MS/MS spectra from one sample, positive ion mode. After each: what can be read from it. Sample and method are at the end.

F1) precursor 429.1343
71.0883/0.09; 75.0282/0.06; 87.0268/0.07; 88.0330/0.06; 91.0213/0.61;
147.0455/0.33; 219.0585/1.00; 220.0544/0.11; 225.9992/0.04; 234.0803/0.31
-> No formula scored well. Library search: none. RT 28.0 min.

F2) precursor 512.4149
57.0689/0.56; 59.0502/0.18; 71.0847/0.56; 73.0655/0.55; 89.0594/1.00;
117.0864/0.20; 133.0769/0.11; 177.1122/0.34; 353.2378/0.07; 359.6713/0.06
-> [M+NH4]+ of C26H54O8; a weak lead is Dodecylheptaglycol, CCCCCCCCCCCCOCCOCCOCCOCCOCCOCCOCCO or something close to it. Class: Organooxygen compounds. RT 27.8 min.
Annotated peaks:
177.1122 = C8H17O4+
89.0594 = C4H9O2+
73.0655 = C4H9O+
71.0847 = C5H11+
59.0502 = C3H7O+
57.0689 = C4H9+
Possible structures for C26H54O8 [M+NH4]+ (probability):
Dodecylheptaglycol, CCCCCCCCCCCCOCCOCCOCCOCCOCCOCCOCCO (0.50)
something else (0.50)

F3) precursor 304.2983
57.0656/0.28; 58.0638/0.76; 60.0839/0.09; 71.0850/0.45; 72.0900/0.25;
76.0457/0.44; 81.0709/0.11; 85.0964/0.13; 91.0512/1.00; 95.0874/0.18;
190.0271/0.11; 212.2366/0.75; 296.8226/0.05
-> By mass alone: 81.0709 C6H9+, 71.0850 C5H11+, 58.0638 C3H8N+. No formula scored well. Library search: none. RT 27.7 min.

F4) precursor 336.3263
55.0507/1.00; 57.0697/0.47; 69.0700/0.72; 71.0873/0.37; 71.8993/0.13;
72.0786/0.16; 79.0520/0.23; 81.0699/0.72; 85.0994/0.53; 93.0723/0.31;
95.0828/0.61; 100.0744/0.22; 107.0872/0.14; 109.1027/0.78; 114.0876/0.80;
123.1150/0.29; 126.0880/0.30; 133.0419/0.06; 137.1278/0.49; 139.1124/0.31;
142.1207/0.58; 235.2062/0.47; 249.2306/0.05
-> Ion formula probably C22H42NO+. RT 28.2 min.
Annotated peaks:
235.2062 = C16H27O+
142.1207 = C8H16NO+
139.1124 = C9H15O+
123.1150 = C9H15+
109.1027 = C8H13+
107.0872 = C8H11+
100.0744 = C5H10NO+
85.0994 = C6H13+
81.0699 = C6H9+
71.0873 = C5H11+
69.0700 = C5H9+
57.0697 = C4H9+

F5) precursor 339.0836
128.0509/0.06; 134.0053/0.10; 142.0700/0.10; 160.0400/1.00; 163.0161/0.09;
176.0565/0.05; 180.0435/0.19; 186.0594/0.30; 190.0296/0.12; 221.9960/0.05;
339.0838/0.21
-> [M+H]+ of C15H18N2O3S2; probably Pyochelin Methyl Ester, COC(=O)C1CSC(C2CSC(c3ccccc3O)=N2)N1C or a near isomer. RT 28.2 min.
Annotated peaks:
339.0838 = C15H19N2O3S2+ (precursor)
190.0296 = C10H8NOS+
186.0594 = C8H12NO2S+
176.0565 = C7H14NS2+
160.0400 = C9H6NO2+
142.0700 = C7H12NS+
134.0053 = C7H4NS+
Possible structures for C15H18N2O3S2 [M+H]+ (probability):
Pyochelin Methyl Ester, COC(=O)C1CSC(C2CSC(c3ccccc3O)=N2)N1C (0.14)
Thiazostatin B, CN1C(C2CSC(c3ccccc3O)=N2)SCC1(C)C(=O)O (0.14)
something else (0.72)

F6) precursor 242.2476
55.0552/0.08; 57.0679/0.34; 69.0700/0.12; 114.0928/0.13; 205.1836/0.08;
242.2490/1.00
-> [M+H]+ of C15H31NO; a weak lead is Pentadecanamide, CCCCCCCCCCCCCCC(N)=O or something close to it. RT 28.2 min.
Annotated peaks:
242.2490 = C15H32NO+ (precursor)
114.0928 = C6H12NO+
69.0700 = C5H9+
57.0679 = C4H9+
55.0552 = C4H7+
Possible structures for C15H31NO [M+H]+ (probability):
Pentadecanamide, CCCCCCCCCCCCCCC(N)=O (0.53)
something else (0.47)

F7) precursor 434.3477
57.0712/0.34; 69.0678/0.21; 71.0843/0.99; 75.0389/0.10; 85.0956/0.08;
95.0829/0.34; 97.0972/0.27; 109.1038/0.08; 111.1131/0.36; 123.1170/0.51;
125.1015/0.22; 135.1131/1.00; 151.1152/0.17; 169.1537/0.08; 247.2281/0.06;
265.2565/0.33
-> Ion formula probably C23H48NO6+. Some main peaks are unassigned, so the spectrum may be mixed. RT 28.1 min.

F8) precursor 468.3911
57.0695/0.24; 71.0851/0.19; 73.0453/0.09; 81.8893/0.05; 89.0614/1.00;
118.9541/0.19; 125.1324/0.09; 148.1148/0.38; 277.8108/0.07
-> Ion formula probably C28H51N3NaO+. Some main peaks are unassigned, so the spectrum may be mixed. RT 27.9 min.

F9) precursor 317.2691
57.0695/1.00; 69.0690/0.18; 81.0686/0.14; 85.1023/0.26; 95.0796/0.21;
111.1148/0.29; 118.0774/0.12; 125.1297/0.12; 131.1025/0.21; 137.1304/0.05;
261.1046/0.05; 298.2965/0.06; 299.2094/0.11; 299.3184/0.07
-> Ion C18H37O4+, likely [M+H]+ of C18H36O4; structure open. RT 27.8 min.
Annotated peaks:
137.1304 = C10H17+
111.1148 = C8H15+
85.1023 = C6H13+
81.0686 = C6H9+
69.0690 = C5H9+
57.0695 = C4H9+

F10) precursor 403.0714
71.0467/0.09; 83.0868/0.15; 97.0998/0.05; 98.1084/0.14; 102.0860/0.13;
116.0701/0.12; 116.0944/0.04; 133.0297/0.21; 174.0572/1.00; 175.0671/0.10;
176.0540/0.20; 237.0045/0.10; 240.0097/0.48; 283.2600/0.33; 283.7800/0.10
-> By mass alone: 116.0701 C5H10NO2+, 97.0998 C7H13+, 83.0868 C6H11+. No formula scored well. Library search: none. RT 28.2 min.

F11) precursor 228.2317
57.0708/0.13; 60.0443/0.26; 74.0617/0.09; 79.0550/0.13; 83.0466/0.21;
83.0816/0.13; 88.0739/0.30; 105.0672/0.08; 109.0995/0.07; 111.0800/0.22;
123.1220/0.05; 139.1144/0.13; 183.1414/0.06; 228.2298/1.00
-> Ion C14H30NO+, likely [M+H]+ of C14H29NO; structure open. RT 27.7 min.
Annotated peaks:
228.2298 = C14H30NO+ (precursor)
111.0800 = C7H11O+
109.0995 = C8H13+
88.0739 = C4H10NO+
79.0550 = C6H7+
74.0617 = C3H8NO+
60.0443 = C2H6NO+
57.0708 = C4H9+
Possible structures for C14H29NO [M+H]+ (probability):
Tetradecanamide, CCCCCCCCCCCCCC(N)=O (0.30)
N-dodecylacetamide, CCCCCCCCCCCCNC(C)=O (0.04)
something else (0.66)

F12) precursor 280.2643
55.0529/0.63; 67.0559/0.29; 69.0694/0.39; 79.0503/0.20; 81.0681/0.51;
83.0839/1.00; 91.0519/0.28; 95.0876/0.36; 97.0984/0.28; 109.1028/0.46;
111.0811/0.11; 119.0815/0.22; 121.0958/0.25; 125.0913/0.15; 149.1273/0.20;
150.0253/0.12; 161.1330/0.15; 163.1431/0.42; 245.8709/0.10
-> The ion is C18H34NO+. A better scan would help confirm this. RT 28.4 min.
Annotated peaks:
111.0811 = C7H11O+
109.1028 = C8H13+
83.0839 = C6H11+
81.0681 = C6H9+
69.0694 = C5H9+
67.0559 = C5H7+
55.0529 = C4H7+

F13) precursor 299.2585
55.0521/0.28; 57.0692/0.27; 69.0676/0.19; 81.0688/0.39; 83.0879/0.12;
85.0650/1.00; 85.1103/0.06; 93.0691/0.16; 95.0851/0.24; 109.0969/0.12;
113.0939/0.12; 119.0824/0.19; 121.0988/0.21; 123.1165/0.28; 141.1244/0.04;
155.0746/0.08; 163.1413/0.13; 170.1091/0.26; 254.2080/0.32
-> The ion is C18H35O3+. RT 27.7 min.
Annotated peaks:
123.1165 = C9H15+
95.0851 = C7H11+
93.0691 = C7H9+
85.0650 = C5H9O+
81.0688 = C6H9+
57.0692 = C4H9+
Possible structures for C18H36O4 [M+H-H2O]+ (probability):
6,7-dihydroxyoctadecanoic acid, CCCCCCCCCCCC(O)C(O)CCCCC(=O)O (0.28)
something else (0.72)

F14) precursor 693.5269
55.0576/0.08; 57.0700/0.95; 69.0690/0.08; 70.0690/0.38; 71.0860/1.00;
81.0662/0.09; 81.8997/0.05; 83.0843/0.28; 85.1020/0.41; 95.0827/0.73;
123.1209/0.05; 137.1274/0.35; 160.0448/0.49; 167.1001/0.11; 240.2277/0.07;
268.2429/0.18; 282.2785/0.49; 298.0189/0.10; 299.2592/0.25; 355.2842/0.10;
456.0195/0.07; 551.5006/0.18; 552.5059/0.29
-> Precursor loses C2H8NO4P to 552.5059. By mass alone: 85.1020 C6H13+, 83.0843 C6H11+, 71.0860 C5H11+, 69.0690 C5H9+, 57.0700 C4H9+. No formula scored well. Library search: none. RT 28.3 min.

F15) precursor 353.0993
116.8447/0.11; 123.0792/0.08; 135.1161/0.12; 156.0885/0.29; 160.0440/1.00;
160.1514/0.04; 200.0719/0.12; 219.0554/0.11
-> Likely Watasemycin B, CC1SC(c2ccccc2O)=NC1C1SCC(C)(C(=O)O)N1C (C16H20N2O3S2, [M+H]+). RT 28.1 min.
Annotated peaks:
160.0440 = C6H10NO2S+ from *C1SCC(C)(C(=O)O)N1C
135.1161 = C10H15+
123.0792 = C8H11O+
Possible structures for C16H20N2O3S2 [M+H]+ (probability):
Watasemycin B, CC1SC(c2ccccc2O)=NC1C1SCC(C)(C(=O)O)N1C (0.70)
something else (0.30)

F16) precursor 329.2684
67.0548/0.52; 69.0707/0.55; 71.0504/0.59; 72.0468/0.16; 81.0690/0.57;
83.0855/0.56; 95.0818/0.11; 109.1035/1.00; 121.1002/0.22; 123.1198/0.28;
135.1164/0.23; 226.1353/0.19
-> Ion C19H37O4+, likely [M+H]+ of C19H36O4; structure open. Class: Fatty Acyls. RT 27.9 min.
Annotated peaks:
135.1164 = C10H15+
121.1002 = C9H13+
83.0855 = C6H11+
81.0690 = C6H9+
71.0504 = C4H7O+
69.0707 = C5H9+
67.0548 = C5H7+

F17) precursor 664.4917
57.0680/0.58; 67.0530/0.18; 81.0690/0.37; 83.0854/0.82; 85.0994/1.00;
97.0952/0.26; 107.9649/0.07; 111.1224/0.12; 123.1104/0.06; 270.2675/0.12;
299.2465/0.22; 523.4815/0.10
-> Ion formula probably C35H71NO8P+. RT 27.8 min.
Annotated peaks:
85.0994 = C6H13+
83.0854 = C6H11+
81.0690 = C6H9+
67.0530 = C5H7+
57.0680 = C4H9+

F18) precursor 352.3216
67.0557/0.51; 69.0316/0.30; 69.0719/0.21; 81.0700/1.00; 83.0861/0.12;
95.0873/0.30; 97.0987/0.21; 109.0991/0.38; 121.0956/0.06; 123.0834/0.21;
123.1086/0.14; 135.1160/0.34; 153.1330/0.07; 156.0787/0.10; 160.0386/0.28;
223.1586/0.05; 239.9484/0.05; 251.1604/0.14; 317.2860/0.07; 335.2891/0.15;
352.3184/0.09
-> Ion formula probably C22H42NO2+. RT 28.4 min.
Annotated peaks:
352.3184 = C22H42NO2+ (precursor)
317.2860 = C22H37O+
135.1160 = C10H15+
95.0873 = C7H11+
83.0861 = C6H11+
81.0700 = C6H9+
69.0316 = C4H5O+
67.0557 = C5H7+

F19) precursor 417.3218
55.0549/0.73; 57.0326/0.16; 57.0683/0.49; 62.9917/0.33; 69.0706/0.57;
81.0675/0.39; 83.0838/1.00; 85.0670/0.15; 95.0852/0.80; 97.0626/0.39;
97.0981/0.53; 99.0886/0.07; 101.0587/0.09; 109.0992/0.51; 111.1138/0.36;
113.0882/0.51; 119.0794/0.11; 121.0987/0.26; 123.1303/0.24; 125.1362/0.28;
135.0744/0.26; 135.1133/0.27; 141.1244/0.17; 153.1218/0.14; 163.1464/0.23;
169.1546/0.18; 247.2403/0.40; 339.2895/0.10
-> By mass alone: 119.0794 C4H11N2O2+, 83.0838 C6H11+, 69.0706 C5H9+, 57.0683 C4H9+, 57.0326 C3H5O+, 55.0549 C4H7+. No formula scored well. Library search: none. RT 28.0 min.

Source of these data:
Organism or sample type: Streptomyces sp.
Instrument: 6530A Q-TOF LC/MS
Preparation in this study: Bacterial extracts at 300 ng/uL, 2 uL injection, reverse phase C18 LC, positive electrospray ionization on an Agilent 6530A Q-TOF.
Latitude and longitude as deposited: 18.06 N, 89.48 W
Project: Mexican Actinobacterial Isolates
Keywords: Streptomyces, Nocardia, Natural products
MassIVE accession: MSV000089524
